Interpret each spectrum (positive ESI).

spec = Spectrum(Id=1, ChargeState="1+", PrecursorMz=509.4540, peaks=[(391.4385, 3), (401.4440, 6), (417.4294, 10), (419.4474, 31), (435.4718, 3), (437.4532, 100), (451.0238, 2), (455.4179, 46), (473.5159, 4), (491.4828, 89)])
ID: Best ion formula, uncertain: C32H61O4+. A better scan would help confirm this. RT 62.1 min.

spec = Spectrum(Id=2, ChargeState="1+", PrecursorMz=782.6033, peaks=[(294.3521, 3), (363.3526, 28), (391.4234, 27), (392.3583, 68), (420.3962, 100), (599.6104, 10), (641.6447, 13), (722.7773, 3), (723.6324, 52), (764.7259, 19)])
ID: Likely the lipid PE 40:2 (C45H86NO8P, [M+H-H2O]+). RT 62.2 min.
Assigned peaks: 599.6104 C42H79O+

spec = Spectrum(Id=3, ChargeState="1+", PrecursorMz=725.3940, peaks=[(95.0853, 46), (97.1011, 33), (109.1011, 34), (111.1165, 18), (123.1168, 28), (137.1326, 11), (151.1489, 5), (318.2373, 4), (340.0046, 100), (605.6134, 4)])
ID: Small ions: 137.1326 C10H17+, 123.1168 C9H15+, 111.1165 C8H15+, 109.1011 C8H13+, 97.1011 C7H13+, 95.0853 C7H11+. RT 62.2 min.

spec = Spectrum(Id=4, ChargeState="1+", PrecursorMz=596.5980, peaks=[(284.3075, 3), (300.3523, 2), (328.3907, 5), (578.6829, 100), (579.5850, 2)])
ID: The ion is C38H78NO3+. A better scan would help confirm this. Some main peaks are unassigned, so the spectrum may be mixed. RT 62.5 min.

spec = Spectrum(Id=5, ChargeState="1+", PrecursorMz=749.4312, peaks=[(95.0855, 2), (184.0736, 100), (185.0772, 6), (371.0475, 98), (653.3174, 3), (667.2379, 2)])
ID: Tentative formulas, best first: C41H62N2NaO9+ 0.12. RT 62.5 min.

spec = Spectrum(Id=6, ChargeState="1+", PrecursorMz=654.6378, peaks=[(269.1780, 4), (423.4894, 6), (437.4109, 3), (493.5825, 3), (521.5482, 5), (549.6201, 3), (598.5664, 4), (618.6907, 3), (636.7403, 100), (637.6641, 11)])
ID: The ion is C41H84NO4+. A better scan would help confirm this. Some main peaks are unassigned, so the spectrum may be mixed. RT 62.5 min.

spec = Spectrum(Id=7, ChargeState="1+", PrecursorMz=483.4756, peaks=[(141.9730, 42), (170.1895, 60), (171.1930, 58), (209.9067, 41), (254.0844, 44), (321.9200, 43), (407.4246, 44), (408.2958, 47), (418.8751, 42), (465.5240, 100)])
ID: Best ion formula, uncertain: C31H63O3+. A better scan would help confirm this. RT 62.6 min.

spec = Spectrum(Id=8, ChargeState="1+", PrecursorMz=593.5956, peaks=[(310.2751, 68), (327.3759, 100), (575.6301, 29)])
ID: Best ion formula, uncertain: C38H77N2O2+. A better scan would help confirm this. RT 62.6 min.

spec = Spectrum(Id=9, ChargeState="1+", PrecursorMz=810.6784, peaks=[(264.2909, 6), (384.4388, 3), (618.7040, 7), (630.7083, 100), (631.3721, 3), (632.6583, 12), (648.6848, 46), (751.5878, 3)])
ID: The ion is C48H92NO8+. A better scan would help confirm this. RT 62.6 min.

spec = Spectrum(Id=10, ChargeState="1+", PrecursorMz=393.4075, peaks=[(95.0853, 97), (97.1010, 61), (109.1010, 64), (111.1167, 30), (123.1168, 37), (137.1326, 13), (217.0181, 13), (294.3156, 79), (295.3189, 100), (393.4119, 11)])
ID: Ion C27H53O+, likely [M+H]+ of C27H52O; structure open. RT 62.6 min.
Assigned peaks: 95.0853 C7H11+; 97.1010 C7H13+; 109.1010 C8H13+; 111.1167 C8H15+; 123.1168 C9H15+; 137.1326 C10H17+; 393.4119 precursor
Chance of each structure for C27H52O [M+H]+: 0.09 heptacos-18-en-2-one, CCCCCCCCC=CCCCCCCCCCCCCCCCC(C)=O; 0.04 CCCCCCCCC=CCCCCCCCCCCCC(=O)CCCCC (in silico); 0.03 heptacos-18-en-10-one, CCCCCCCCC=CCCCCCCCC(=O)CCCCCCCCC; 0.03 CCCCCCCCC=CCCCCCCCCCCCCCC(=O)CCC (in silico); 0.81 other

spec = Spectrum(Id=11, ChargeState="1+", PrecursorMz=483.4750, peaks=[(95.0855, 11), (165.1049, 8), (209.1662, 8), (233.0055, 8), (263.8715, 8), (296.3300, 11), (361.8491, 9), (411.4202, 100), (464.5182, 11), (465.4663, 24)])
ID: Best ion formula, uncertain: C31H63O3+. RT 62.7 min.
Assigned peaks: 95.0855 C7H11+; 411.4202 C27H55O2+ loss of C4H8O; 465.4663 C31H61O2+ loss of H2O
Chance of each structure for C31H62O3 [M+H]+: 0.34 Methyl 30-hydroxytriacontanoate, COC(=O)CCCCCCCCCCCCCCCCCCCCCCCCCCCCCO; 0.66 other

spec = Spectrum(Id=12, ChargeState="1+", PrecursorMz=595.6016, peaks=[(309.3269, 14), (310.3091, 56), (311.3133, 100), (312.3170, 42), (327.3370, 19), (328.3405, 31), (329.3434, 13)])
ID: Best ion formula, uncertain: C38H77N2O2+. The selected precursor is its M+2 isotope peak. RT 62.7 min.

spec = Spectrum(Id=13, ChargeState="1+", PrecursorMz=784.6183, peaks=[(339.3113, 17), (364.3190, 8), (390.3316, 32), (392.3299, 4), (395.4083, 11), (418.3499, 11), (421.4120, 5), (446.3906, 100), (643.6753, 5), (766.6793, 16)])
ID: [M+H]+ of PE O-40:3, C45H86NO7P. A better scan would help confirm this. RT 62.9 min.

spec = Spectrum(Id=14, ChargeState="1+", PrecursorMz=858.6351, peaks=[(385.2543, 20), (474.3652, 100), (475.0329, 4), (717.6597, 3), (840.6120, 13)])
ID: Best ion formula, uncertain: C51H89NO7P+. A better scan would help confirm this. RT 63.0 min.

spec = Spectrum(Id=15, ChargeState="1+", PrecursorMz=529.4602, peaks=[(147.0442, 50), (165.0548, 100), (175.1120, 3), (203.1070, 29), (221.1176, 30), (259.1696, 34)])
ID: Tentatively CCCCCCCCCCCCCCCCCCOC(=O)C=Cc1cc(C(C)(C)C)c(O)c(C(C)(C)C)c1 or a related isomer (C35H60O3, [M+H]+). Likely class: Fatty Acyls. RT 63.2 min.
Assigned peaks: 147.0442 C9H7O2+; 165.0548 C9H9O3+; 203.1070 C13H15O2+; 221.1176 C13H17O3+; 259.1696 C17H23O2+
Chance of each structure for C35H60O3 [M+H]+: 0.70 CCCCCCCCCCCCCCCCCCOC(=O)C=Cc1cc(C(C)(C)C)c(O)c(C(C)(C)C)c1; 0.30 other

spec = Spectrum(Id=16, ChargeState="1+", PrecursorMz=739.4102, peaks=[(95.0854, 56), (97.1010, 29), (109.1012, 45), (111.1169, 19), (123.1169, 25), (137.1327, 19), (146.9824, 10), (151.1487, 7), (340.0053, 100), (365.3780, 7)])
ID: Small ions: 151.1487 C11H19+, 137.1327 C10H17+, 123.1169 C9H15+, 111.1169 C8H15+, 109.1012 C8H13+, 97.1010 C7H13+, 95.0854 C7H11+. RT 63.2 min.

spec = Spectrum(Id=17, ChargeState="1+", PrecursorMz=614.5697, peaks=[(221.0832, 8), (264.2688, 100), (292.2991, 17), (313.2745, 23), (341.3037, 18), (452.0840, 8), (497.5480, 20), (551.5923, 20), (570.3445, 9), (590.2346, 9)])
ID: Best ion formula, uncertain: C37H76NO5+. Likely class: Glycerolipids. RT 63.3 min.
Assigned peaks: 264.2688 C18H34N+; 292.2991 C20H38N+; 313.2745 C19H37O3+; 341.3037 C21H41O3+

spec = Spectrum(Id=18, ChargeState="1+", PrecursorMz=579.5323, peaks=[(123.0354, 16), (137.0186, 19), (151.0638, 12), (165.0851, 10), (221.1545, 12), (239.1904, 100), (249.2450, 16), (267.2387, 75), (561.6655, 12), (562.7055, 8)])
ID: Best ion formula, uncertain: C37H71O4+. A better scan would help confirm this. RT 63.3 min.

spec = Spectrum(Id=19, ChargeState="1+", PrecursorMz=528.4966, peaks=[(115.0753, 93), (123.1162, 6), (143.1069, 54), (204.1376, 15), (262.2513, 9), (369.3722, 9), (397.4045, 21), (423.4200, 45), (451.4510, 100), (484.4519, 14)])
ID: Best ion formula, uncertain: C32H66NO4+. RT 63.3 min.
Assigned peaks: 115.0753 C6H11O2+; 123.1162 C9H15+; 143.1069 C8H15O2+; 369.3722 C24H49O2+; 397.4045 C26H53O2+; 423.4200 C28H55O2+; 451.4510 C30H59O2+ loss of C2H7NO2

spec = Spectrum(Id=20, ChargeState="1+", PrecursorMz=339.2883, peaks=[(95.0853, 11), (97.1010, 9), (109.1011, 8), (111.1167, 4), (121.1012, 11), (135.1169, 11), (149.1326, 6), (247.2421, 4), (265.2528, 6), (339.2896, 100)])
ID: Ion C21H39O3+, likely [M+H-H2O]+ of C21H40O4; structure open. RT 63.3 min.
Assigned peaks: 95.0853 C7H11+; 97.1010 C7H13+; 109.1011 C8H13+; 111.1167 C8H15+; 121.1012 C9H13+; 135.1169 C10H15+; 149.1326 C11H17+; 247.2421 C18H31+ loss of C3H8O3; 265.2528 C18H33O+ loss of C3H6O2; 339.2896 precursor

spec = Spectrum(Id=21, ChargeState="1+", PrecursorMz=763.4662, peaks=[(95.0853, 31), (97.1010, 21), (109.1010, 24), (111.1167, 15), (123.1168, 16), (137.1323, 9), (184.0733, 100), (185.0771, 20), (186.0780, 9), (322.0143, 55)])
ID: Small ions: 137.1323 C10H17+, 123.1168 C9H15+, 111.1167 C8H15+, 109.1010 C8H13+, 97.1010 C7H13+, 95.0853 C7H11+. RT 63.3 min.

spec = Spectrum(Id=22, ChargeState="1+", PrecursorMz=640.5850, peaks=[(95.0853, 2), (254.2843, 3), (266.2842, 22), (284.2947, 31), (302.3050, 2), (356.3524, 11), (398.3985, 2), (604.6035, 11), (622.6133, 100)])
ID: The ion is C39H78NO5+. Some main peaks are unassigned, so the spectrum may be mixed. RT 63.4 min.

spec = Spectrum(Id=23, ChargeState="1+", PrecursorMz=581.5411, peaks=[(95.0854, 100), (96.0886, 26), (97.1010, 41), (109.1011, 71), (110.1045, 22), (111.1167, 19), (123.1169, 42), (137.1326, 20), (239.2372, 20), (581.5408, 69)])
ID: Small ions: 137.1326 C10H17+, 123.1169 C9H15+, 111.1167 C8H15+, 109.1011 C8H13+, 97.1010 C7H13+, 95.0854 C7H11+. RT 63.5 min.

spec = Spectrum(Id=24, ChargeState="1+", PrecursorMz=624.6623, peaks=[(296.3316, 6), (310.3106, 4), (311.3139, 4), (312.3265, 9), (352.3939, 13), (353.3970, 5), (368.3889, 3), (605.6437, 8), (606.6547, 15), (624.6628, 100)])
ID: Ion C41H86NO2+, likely [M+H]+ of C41H85NO2; structure open. RT 63.6 min.
Assigned peaks: 296.3316 C20H42N+; 310.3106 C20H40NO+; 312.3265 C20H42NO+; 352.3939 C24H50N+; 368.3889 C24H50NO+; 606.6547 C41H84NO+ loss of H2O; 624.6628 precursor

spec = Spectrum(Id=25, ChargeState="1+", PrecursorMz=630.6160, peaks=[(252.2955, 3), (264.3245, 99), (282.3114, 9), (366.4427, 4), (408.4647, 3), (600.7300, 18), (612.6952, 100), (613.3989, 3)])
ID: The ion is C42H80NO2+. A better scan would help confirm this. Some main peaks are unassigned, so the spectrum may be mixed. RT 63.7 min.

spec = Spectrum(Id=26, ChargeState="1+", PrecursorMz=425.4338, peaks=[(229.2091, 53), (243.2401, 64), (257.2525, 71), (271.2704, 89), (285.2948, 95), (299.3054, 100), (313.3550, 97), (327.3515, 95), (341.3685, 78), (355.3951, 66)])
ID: Best ion formula, uncertain: C28H57O2+. Some main peaks are unassigned, so the spectrum may be mixed. RT 63.7 min.

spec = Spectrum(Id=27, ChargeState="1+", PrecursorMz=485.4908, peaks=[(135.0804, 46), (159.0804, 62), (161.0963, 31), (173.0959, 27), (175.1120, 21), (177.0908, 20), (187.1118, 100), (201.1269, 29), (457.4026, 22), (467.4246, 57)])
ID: Small ions: 135.0804 C9H11O+. RT 63.8 min.

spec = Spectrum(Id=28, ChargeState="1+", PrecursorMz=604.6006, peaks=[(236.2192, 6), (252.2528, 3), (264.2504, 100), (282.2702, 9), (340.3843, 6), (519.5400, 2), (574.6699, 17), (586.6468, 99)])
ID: Best ion formula, uncertain: C40H78NO2+. Some main peaks are unassigned, so the spectrum may be mixed. RT 63.9 min.

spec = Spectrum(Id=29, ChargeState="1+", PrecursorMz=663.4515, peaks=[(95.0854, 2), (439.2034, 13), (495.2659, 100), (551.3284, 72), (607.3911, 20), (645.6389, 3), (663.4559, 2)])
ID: [M+H]+ of C42H63O4P; probably Tris(2,4-di-tert-butylphenyl)phosphate, CC(C)(C)c1ccc(OP(=O)(Oc2ccc(C(C)(C)C)cc2C(C)(C)C)Oc2ccc(C(C)(C)C)cc2C(C)(C)C)c(C(C)(C)C)c1 or a near isomer. Likely class: Organic phosphoric acids and derivatives. RT 64.0 min.
Assigned peaks: 439.2034 C26H32O4P+; 495.2659 C30H40O4P+; 551.3284 C34H48O4P+; 607.3911 C38H56O4P+ loss of C4H8; 663.4559 precursor
Chance of each structure for C42H63O4P [M+H]+: 0.40 Tris(2,4-di-tert-butylphenyl)phosphate, CC(C)(C)c1ccc(OP(=O)(Oc2ccc(C(C)(C)C)cc2C(C)(C)C)Oc2ccc(C(C)(C)C)cc2C(C)(C)C)c(C(C)(C)C)c1; 0.04 tris(3,5-ditert-butylphenyl) phosphate, CC(C)(C)c1cc(OP(=O)(Oc2cc(C(C)(C)C)cc(C(C)(C)C)c2)Oc2cc(C(C)(C)C)cc(C(C)(C)C)c2)cc(C(C)(C)C)c1; 0.56 other

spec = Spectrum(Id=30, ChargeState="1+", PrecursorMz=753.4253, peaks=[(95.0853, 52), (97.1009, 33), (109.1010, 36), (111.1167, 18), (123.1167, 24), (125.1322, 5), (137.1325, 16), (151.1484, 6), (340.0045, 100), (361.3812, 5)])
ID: Small ions: 151.1484 C11H19+, 137.1325 C10H17+, 125.1322 C9H17+, 123.1167 C9H15+, 111.1167 C8H15+, 109.1010 C8H13+, 97.1009 C7H13+, 95.0853 C7H11+. RT 64.1 min.

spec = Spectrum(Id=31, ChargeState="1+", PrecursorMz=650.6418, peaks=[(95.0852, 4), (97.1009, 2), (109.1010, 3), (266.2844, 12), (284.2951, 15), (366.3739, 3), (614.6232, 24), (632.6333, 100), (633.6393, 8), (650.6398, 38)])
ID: A weak lead: Cer 42:1;O2, C42H83NO3, [M+H]+. RT 64.3 min.
Assigned peaks: 95.0852 C7H11+; 266.2844 C18H36N+; 284.2951 C18H38NO+; 614.6232 C42H80NO+ loss of 2 H2O; 632.6333 C42H82NO2+ loss of H2O; 650.6398 precursor

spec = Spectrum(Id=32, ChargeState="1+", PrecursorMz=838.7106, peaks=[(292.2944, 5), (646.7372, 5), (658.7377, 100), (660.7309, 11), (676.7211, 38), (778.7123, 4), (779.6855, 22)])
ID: The ion is C50H96NO8+. Likely class: Sphingolipids. A better scan would help confirm this. RT 64.6 min.

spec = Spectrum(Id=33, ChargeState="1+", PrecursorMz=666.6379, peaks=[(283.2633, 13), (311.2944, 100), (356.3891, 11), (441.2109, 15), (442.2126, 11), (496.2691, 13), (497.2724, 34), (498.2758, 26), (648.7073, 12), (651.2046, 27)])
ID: Best ion formula, uncertain: C42H84NO4+. RT 64.6 min.

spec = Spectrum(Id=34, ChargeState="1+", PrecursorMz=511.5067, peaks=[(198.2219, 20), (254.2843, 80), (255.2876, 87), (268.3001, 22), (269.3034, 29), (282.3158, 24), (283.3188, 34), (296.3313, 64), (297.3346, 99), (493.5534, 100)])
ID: The ion is C33H67O3+. A better scan would help confirm this. RT 64.8 min.

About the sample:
Organism: Homo sapiens
Acquired on: LTQ Orbitrap Velos
This injection: time: 18 hours; method: lipidomics, positive mode; material: Calu-3 2B4 cells; treatment: MERS-CoV expressing RFP infection
Study: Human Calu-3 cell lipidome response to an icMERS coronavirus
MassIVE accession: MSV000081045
